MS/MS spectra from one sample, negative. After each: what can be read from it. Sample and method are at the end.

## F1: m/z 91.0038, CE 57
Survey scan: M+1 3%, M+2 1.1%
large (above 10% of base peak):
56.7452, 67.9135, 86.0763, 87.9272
Ion formula probably C2H3O4-. Some main peaks are unassigned, so the spectrum may be mixed. Retention 4.7 min.

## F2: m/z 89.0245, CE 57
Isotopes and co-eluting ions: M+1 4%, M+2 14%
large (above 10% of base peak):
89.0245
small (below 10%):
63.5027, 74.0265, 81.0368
Ion formula C3H5O3-; adduct and structure open. This scan alone may not settle the call. Retention 4.7 min.

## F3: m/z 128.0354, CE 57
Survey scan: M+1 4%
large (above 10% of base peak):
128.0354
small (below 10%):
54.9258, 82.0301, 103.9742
Ion formula C5H6NO3-; adduct and structure open. Retention 4.7 min.

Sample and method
Study organism: Eggerthella lenta
MS platform: Thermo Q Exactive HF hybrid Orbitrap
Sample metadata: time point: TP3; sample: HR_c_TP3i_1; arg group: HR
Study: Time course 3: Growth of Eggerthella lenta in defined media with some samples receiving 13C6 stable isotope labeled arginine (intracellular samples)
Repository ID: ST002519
